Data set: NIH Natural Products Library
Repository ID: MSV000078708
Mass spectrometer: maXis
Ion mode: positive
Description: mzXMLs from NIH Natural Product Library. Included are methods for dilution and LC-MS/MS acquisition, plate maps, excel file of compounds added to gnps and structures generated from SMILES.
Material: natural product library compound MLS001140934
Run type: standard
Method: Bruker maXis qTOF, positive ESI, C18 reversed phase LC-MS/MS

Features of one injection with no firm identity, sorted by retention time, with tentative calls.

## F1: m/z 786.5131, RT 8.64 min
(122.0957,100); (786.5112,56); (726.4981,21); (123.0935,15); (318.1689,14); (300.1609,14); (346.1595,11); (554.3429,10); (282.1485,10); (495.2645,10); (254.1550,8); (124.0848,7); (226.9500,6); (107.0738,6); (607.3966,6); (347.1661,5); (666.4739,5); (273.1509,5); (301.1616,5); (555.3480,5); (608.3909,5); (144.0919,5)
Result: Precursor loses C2H4O2 to 726.4981. By mass alone: 123.0935 C7H11N2+.

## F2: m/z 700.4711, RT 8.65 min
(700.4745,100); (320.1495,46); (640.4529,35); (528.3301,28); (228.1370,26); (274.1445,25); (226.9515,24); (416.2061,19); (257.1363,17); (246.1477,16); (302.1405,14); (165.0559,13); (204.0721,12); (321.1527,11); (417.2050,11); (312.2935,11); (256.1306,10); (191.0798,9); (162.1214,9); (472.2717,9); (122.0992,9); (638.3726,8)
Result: Precursor loses C2H4O2 to 640.4529.

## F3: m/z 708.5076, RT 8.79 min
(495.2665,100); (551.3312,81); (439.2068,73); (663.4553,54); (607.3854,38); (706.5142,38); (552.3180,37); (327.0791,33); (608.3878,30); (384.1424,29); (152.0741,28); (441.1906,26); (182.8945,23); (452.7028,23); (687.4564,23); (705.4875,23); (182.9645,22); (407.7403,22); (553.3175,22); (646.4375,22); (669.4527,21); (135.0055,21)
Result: Precursor loses C2H7N to 663.4553. Tentative formulas, best first: C37H76NO7P2+ 0.12.

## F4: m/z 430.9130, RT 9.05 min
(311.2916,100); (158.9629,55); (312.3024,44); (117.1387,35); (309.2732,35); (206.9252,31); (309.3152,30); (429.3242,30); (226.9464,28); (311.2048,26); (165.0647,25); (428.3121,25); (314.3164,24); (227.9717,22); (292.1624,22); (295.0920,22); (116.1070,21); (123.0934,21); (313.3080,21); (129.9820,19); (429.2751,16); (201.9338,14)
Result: By mass alone: 123.0934 C7H11N2+, 117.1387 C6H17N2+.

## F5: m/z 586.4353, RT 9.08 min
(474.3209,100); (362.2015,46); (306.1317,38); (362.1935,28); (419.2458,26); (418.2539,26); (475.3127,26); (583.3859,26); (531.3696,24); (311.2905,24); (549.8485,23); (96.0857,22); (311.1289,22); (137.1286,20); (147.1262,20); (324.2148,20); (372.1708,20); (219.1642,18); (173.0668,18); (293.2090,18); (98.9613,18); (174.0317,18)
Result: By mass alone: 147.1262 C5H15N4O+.

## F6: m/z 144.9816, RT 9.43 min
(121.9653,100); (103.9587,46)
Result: Composition C5H2N2NaS+; not identified further. This scan alone may not settle the call. Much of the strong signal is not assigned to this ion.
